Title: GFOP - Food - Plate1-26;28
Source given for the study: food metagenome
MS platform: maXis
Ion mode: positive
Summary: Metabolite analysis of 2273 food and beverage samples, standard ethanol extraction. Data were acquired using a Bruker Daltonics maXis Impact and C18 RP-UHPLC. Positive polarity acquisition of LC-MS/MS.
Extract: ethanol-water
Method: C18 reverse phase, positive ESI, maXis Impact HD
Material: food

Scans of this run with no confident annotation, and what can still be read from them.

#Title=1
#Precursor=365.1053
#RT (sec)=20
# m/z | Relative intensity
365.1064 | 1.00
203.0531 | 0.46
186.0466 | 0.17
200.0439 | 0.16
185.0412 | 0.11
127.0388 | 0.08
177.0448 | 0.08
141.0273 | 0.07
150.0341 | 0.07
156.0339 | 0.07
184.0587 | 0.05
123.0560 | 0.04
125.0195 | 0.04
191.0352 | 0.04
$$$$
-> Ion formula C12H22NaO11+; adduct and structure open. This scan alone may not settle the call.
Annotated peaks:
  365.1064 = C12H22NaO11+ precursor
  203.0531 = C6H12NaO6+ loss of C6H10O5
  191.0352 = C10H7O4+ loss of C2H15NaO7
  127.0388 = C6H7O3+

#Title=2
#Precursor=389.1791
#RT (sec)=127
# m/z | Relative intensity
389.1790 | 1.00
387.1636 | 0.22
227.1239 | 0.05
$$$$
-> Best ion formula, uncertain: C16H30NaO9+. This ion alone may not settle the call.

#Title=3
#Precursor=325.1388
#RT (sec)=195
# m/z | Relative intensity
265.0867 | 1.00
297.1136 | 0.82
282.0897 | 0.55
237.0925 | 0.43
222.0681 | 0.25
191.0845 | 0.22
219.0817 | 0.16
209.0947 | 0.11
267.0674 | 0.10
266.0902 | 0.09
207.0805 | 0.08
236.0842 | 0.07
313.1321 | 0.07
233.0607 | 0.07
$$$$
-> Probably not a sample metabolite as such: calcium adduct ion, CaC15H27NO2S+.

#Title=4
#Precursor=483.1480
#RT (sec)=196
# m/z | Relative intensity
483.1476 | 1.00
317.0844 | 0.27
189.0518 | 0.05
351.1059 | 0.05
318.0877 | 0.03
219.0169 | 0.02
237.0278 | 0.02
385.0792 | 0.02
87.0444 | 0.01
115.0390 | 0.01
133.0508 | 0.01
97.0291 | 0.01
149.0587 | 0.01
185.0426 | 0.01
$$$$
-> Likely formula C20H28O12 ([M+Na]+, ion C20H28NaO12+). Likely class: Organooxygen compounds.
Annotated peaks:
  483.1476 = C20H28NaO12+ precursor
  351.1059 = C15H20NaO8+ loss of C5H8O4
  317.0844 = C11H18NaO9+ loss of C9H10O3
  189.0518 = C9H10NaO3+
  115.0390 = C5H7O3+
  97.0291 = C5H5O2+
  87.0444 = C4H7O2+
Possible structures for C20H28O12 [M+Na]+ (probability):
  Apiopaeonoside, COc1ccc(C(C)=O)c(OC2OC(COC3OCC(O)(CO)C3O)C(O)C(O)C2O)c1, p=11%
  Paeonolide, COc1ccc(C(C)=O)c(OC2OC(COC3OCC(O)C(O)C3O)C(O)C(O)C2O)c1, p=4%
  not listed, p=85%

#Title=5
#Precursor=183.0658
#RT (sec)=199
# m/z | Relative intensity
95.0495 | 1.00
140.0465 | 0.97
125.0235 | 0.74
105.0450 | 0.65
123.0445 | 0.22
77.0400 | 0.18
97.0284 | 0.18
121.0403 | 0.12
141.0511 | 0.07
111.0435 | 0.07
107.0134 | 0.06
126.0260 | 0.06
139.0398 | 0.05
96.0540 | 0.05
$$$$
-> Tentatively Syringaldehyde, COc1cc(C=O)cc(OC)c1O or a related isomer (C9H10O4, [M+H]+). Likely class: Phenols.
Annotated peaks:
  140.0465 = C7H8O3+•
  139.0398 = C7H7O3+ loss of C2H4O
  125.0235 = C6H5O3+ loss of C3H6O
  123.0445 = C7H7O2+ loss of C2H4O2
  111.0435 = C6H7O2+ loss of C3H4O2
  97.0284 = C5H5O2+ loss of C4H6O2
  95.0495 = C6H7O+ loss of C3H4O3
Possible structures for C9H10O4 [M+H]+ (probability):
  Syringaldehyde, COc1cc(C=O)cc(OC)c1O, p=38%
  not listed, p=62%

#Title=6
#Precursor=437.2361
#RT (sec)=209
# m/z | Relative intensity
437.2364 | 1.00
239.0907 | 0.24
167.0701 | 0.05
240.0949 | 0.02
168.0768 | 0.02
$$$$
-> Best ion formula, uncertain: C18H38NaO10+. This ion alone may not settle the call.

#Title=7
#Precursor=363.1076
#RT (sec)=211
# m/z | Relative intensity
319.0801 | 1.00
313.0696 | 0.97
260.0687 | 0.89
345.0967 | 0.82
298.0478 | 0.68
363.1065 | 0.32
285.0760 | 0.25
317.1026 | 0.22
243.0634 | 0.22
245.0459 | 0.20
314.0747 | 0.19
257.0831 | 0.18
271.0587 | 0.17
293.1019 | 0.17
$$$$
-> Likely formula C18H18O8 ([M+H]+, ion C18H19O8+).

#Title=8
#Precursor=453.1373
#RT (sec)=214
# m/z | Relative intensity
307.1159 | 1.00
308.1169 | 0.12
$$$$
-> Best ion formula, uncertain: C19H26NaO11+.
Annotated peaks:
  307.1159 = C14H20NaO6+ loss of C5H6O5

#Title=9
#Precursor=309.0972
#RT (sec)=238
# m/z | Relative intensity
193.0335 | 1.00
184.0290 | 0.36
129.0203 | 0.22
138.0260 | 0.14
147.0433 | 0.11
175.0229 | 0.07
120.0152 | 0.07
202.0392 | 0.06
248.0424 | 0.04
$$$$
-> Best ion formula, uncertain: C15H17O7+. This scan alone may not settle the call.

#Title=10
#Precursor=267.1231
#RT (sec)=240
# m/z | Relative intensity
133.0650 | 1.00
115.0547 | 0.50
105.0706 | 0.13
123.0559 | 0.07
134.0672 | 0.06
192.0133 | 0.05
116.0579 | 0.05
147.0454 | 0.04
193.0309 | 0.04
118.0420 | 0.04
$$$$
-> Likely formula C14H18O5 ([M+H]+, ion C14H19O5+).
Annotated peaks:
  133.0650 = C9H9O+ loss of C5H10O4
  115.0547 = C9H7+ loss of C5H12O5
  105.0706 = C8H9+ loss of C6H10O5

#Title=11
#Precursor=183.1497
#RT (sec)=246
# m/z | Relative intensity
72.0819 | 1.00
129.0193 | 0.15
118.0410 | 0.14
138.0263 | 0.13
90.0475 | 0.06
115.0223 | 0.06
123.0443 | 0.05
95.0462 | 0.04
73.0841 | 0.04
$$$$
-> Best ion formula, uncertain: C10H19N2O+. The call may need more than this one scan.

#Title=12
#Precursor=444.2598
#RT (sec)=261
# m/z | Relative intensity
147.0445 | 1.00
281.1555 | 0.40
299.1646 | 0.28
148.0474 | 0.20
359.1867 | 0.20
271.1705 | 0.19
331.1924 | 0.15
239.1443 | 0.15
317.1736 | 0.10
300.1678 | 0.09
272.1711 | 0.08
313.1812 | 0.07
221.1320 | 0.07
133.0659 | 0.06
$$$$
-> Best ion formula, uncertain: C22H38NO8+.
Annotated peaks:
  359.1867 = C21H27O5+ loss of CH11NO3
  313.1812 = C20H25O3+ loss of C2H13NO5
  299.1646 = C19H23O3+ loss of C3H15NO5
  239.1443 = C17H19O+
  221.1320 = C17H17+
  147.0445 = C9H7O2+
  133.0659 = C9H9O+

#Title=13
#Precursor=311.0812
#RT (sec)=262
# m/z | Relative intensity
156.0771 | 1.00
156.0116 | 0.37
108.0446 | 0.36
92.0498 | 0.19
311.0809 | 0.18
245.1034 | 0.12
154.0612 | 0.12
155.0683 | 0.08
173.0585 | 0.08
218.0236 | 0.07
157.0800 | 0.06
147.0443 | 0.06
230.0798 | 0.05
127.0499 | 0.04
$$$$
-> Likely Sulfadimethoxine, COc1cc(NS(=O)(=O)c2ccc(N)cc2)nc(OC)n1 (C12H14N4O4S, [M+H]+). Likely class: Benzene and substituted derivatives.
Annotated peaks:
  311.0809 = C12H15N4O4S+ precursor
  245.1034 = C12H13N4O2+ loss of H2O2S
  218.0236 = C6H8N3O4S+ loss of C6H7N
  156.0771 = C6H10N3O2+ loss of C6H5NO2S
  156.0116 = C6H6NO2S+ loss of C6H9N3O2
  154.0612 = C6H8N3O2+ loss of C6H7NO2S
  147.0443 = C9H7O2+ loss of C3H8N4O2S
  108.0446 = C6H6NO+
  92.0498 = C6H6N+
Possible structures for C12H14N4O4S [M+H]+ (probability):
  Sulfadimethoxine, COc1cc(NS(=O)(=O)c2ccc(N)cc2)nc(OC)n1, p=79%
  sulphamoprine, COc1cc(OC)nc(NS(=O)(=O)c2ccc(N)cc2)n1, p=9%
  Sulfadoxine, COc1ncnc(NS(=O)(=O)c2ccc(N)cc2)c1OC, p=5%
  not listed, p=7%

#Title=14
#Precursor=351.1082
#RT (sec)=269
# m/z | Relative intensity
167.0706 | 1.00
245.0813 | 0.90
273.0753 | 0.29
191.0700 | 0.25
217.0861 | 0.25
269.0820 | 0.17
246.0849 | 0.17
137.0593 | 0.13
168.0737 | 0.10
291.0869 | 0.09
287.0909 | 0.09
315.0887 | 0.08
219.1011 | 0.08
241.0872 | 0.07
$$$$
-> Tentatively COc1cc(OC)c2c(c1)OC1C(C2)OC2CC(=O)OC21CC(=O)O (C17H18O8, [M+H]+).
Annotated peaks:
  291.0869 = C15H15O6+ loss of C2H4O2
  273.0753 = C15H13O5+ loss of C2H6O3
  269.0820 = C16H13O4+ loss of CH6O4
  245.0813 = C14H13O4+ loss of C3H6O4
  241.0872 = C15H13O3+ loss of C2H6O5
  219.1011 = C13H15O3+ loss of C4H4O5
  217.0861 = C13H13O3+ loss of C4H6O5
  191.0700 = C11H11O3+ loss of C6H8O5
  167.0706 = C9H11O3+ loss of C8H8O5
  137.0593 = C8H9O2+
Possible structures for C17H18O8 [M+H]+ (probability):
  COc1cc(OC)c2c(c1)OC1C(C2)OC2CC(=O)OC21CC(=O)O, p=67%
  not listed, p=33%

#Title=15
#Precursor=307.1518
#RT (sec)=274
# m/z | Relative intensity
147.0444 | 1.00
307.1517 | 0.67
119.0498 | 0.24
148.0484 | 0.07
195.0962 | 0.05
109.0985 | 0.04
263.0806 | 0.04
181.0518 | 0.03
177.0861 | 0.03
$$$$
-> Formula: undetermined. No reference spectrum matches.

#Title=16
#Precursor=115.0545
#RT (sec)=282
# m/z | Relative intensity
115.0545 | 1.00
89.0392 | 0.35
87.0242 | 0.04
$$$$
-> Ion formula C9H7+; adduct and structure open. This ion alone may not settle the call.
Annotated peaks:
  115.0545 = C9H7+ precursor
  89.0392 = C7H5+ loss of C2H2

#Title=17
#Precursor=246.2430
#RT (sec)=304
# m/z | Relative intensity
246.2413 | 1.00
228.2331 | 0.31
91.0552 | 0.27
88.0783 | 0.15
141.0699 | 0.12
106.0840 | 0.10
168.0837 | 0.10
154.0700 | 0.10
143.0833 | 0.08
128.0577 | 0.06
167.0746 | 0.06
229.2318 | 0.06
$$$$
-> Precursor loses H2O to 228.2331. Formula: undetermined. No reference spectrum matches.

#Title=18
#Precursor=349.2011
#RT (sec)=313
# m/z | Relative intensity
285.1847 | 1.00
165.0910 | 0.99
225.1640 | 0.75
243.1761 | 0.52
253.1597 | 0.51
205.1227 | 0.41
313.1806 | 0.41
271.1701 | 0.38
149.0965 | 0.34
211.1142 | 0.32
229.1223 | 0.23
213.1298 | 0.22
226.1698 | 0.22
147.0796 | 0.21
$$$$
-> Best ion formula, uncertain: C20H29O5+. The call may need more than this one scan.
Annotated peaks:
  313.1806 = C20H25O3+ loss of 2 H2O
  285.1847 = C19H25O2+ loss of CH2O2 + H2O
  271.1701 = C18H23O2+ loss of C2H6O3
  253.1597 = C18H21O+ loss of C2H8O4
  229.1223 = C15H17O2+ loss of C5H12O3
  225.1640 = C17H21+ loss of C3H8O5
  205.1227 = C13H17O2+ loss of C7H12O3
  165.0910 = C10H13O2+ loss of C10H16O3
  149.0965 = C10H13O+

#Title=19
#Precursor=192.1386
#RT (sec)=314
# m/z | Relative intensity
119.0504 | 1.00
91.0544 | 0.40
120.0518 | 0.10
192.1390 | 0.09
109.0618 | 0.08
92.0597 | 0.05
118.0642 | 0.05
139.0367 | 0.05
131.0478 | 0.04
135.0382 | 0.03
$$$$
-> Best ion formula, uncertain: C12H18NO+. This scan alone may not settle the call.

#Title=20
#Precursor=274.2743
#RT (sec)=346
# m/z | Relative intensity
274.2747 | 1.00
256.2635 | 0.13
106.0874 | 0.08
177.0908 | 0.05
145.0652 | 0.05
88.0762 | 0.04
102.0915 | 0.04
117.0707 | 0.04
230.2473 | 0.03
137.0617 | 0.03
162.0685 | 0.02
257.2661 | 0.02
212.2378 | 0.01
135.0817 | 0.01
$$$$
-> Likely formula C16H35NO2 ([M+H]+, ion C16H36NO2+).
Annotated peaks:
  274.2747 = C16H36NO2+ precursor
  256.2635 = C16H34NO+ loss of H2O
  230.2473 = C14H32NO+ loss of C2H4O
  212.2378 = C14H30N+ loss of C2H6O2
  106.0874 = C4H12NO2+ loss of C12H24
  102.0915 = C5H12NO+ loss of C11H24O
  88.0762 = C4H10NO+ loss of C12H26O
Possible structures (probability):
  Lauryldiethanolamine, CCCCCCCCCCCCN(CCO)CCO as [M+H]+, p=34%
  Palmitic acid, CCCCCCCCCCCCCCCC(=O)O as [M+NH4]+, p=22%
  not listed, p=44%

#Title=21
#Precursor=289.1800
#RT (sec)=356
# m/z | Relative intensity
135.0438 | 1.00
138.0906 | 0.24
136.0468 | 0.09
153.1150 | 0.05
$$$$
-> Ion formula C18H25O3+; adduct and structure open. This scan alone may not settle the call.
Annotated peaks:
  135.0438 = C8H7O2+ loss of C10H18O

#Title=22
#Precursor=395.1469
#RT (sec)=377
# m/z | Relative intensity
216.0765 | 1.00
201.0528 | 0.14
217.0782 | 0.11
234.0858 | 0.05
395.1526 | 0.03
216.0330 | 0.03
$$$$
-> Tentatively C=CCc1cc(OC)c(OC(C)C(O)c2ccc3c(c2)OCO3)c(OC)c1 or a related isomer (C21H24O6, [M+Na]+).
Annotated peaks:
  216.0765 = C11H13NaO3+•
  201.0528 = C10H10NaO3+ loss of C11H14O3
Possible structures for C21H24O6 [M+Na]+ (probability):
  C=CCc1cc(OC)c(OC(C)C(O)c2ccc3c(c2)OCO3)c(OC)c1, p=35%
  not listed, p=65%

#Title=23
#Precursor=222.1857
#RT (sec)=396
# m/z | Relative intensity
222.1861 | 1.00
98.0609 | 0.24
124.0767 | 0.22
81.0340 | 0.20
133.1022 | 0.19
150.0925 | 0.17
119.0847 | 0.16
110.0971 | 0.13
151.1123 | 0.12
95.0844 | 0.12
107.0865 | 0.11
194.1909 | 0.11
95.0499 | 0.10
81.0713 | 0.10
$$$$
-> Likely the lipid FA 10:2 amide of pyrrolidine (C14H23NO, [M+H]+).
Annotated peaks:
  222.1861 = C14H24NO+ precursor
  194.1909 = C13H24N+ loss of CO
  151.1123 = C10H15O+ loss of C4H9N
  150.0925 = C9H12NO+ loss of C5H12
  133.1022 = C10H13+ loss of C4H11NO
  124.0767 = C7H10NO+ loss of C7H14
  110.0971 = C7H12N+ loss of C7H12O
  107.0865 = C8H11+ loss of C6H13NO
  98.0609 = C5H8NO+ loss of C9H16
  95.0499 = C6H7O+ loss of C8H17N
  81.0340 = C5H5O+ loss of C9H19N

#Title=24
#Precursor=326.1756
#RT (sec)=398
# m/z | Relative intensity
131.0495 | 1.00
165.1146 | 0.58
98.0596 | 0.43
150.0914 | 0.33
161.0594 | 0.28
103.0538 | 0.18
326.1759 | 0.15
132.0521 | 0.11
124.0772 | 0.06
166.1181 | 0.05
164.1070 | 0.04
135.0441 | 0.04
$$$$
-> Likely O=C(C=CC=CCCC=Cc1ccc2c(c1)OCO2)N1CCCC1 (C20H23NO3, [M+H]+).
Annotated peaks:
  326.1759 = C20H24NO3+ precursor
  165.1146 = C10H15NO+•
  164.1070 = C10H14NO+ loss of C10H10O2
  161.0594 = C10H9O2+ loss of C10H15NO
  150.0914 = C9H12NO+ loss of C11H12O2
  131.0495 = C9H7O+ loss of C11H17NO2
  103.0538 = C8H7+
  98.0596 = C5H8NO+
Possible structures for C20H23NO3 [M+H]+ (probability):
  O=C(C=CC=CCCC=Cc1ccc2c(c1)OCO2)N1CCCC1, p=70%
  not listed, p=30%

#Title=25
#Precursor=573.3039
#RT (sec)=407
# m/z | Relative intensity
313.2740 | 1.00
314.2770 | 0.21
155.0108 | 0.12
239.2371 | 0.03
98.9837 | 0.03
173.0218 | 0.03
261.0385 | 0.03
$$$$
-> Likely the lipid LPI 16:0 (C25H49O12P, [M+H]+).
Annotated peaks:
  313.2740 = C19H37O3+
  155.0108 = C3H8O5P+

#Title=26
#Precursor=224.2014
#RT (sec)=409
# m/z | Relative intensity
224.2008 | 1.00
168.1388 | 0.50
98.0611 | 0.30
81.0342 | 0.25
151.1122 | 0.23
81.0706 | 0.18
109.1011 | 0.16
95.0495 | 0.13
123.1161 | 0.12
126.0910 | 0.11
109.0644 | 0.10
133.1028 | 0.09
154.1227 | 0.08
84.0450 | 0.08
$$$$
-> Likely the lipid FA 10:2 amide of isobutylamine (C14H25NO, [M+H]+).
Annotated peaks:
  224.2008 = C14H26NO+ precursor
  168.1388 = C10H18NO+ loss of C4H8
  154.1227 = C9H16NO+ loss of C5H10
  151.1122 = C10H15O+ loss of C4H11N
  126.0910 = C7H12NO+ loss of C7H14
  123.1161 = C9H15+ loss of C5H11NO
  109.1011 = C8H13+ loss of C6H13NO
  109.0644 = C7H9O+ loss of C7H17N
  98.0611 = C5H8NO+ loss of C9H18
  95.0495 = C6H7O+ loss of C8H19N
  84.0450 = C4H6NO+ loss of C10H20
  81.0706 = C6H9+ loss of C8H17NO
  81.0342 = C5H5O+ loss of C9H21N

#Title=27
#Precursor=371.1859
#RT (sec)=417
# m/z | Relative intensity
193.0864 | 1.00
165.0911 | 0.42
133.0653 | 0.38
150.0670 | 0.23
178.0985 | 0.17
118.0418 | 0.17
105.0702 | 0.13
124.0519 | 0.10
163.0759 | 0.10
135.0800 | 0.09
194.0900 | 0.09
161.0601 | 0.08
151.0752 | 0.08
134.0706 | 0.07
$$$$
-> Tentatively C=CCc1cc(OC)c(OC(C)C(O)c2ccc(OC)c(OC)c2)c(OC)c1 (C22H28O6, [M+H-H2O]+).
Annotated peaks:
  193.0864 = C11H13O3+ loss of C11H14O2
  178.0985 = C11H14O2+•
  165.0911 = C10H13O2+
  163.0759 = C10H11O2+
  161.0601 = C10H9O2+
  151.0752 = C9H11O2+
  150.0670 = C9H10O2+•
  135.0800 = C9H11O+
  133.0653 = C9H9O+
  124.0519 = C7H8O2+•
  118.0418 = C8H6O+•
  105.0702 = C8H9+
Possible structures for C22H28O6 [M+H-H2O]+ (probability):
  C=CCc1cc(OC)c(OC(C)C(O)c2ccc(OC)c(OC)c2)c(OC)c1, p=56%
  C=CCc1cc(OC)c(OC(C)C(OC)c2ccc(O)c(OC)c2)c(OC)c1, p=11%
  not listed, p=33%

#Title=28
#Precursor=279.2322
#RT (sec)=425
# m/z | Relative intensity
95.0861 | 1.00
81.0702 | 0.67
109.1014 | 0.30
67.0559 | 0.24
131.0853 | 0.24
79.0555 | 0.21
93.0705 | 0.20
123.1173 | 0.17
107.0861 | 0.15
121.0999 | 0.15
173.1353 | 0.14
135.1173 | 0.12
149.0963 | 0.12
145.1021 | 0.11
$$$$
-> Likely the lipid FA 18:3 (C18H30O2, [M+H]+).
Annotated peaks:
  149.0963 = C10H13O+ loss of C8H18O
  145.1021 = C11H13+ loss of C7H18O2
  135.1173 = C10H15+ loss of C8H16O2
  131.0853 = C10H11+ loss of C8H20O2
  123.1173 = C9H15+ loss of C9H16O2
  109.1014 = C8H13+ loss of C10H18O2
  107.0861 = C8H11+ loss of C10H20O2
  95.0861 = C7H11+ loss of C11H20O2
  93.0705 = C7H9+ loss of C11H22O2
  81.0702 = C6H9+ loss of C12H22O2

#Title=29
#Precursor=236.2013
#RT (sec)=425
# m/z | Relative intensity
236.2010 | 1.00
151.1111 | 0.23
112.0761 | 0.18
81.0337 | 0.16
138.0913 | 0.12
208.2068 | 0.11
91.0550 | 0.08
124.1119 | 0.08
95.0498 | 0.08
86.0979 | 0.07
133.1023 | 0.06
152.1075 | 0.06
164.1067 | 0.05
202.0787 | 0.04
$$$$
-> Likely the lipid FA 10:2 amide of piperidine (C15H25NO, [M+H]+).
Annotated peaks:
  236.2010 = C15H26NO+ precursor
  208.2068 = C14H26N+ loss of CO
  164.1067 = C10H14NO+ loss of C5H12
  152.1075 = C9H14NO+ loss of C6H12
  151.1111 = C10H15O+ loss of C5H11N
  138.0913 = C8H12NO+ loss of C7H14
  133.1023 = C10H13+ loss of C5H13NO
  124.1119 = C8H14N+ loss of C7H12O
  112.0761 = C6H10NO+ loss of C9H16
  95.0498 = C6H7O+ loss of C9H19N
  91.0550 = C7H7+ loss of C8H19NO
  81.0337 = C5H5O+ loss of C10H21N
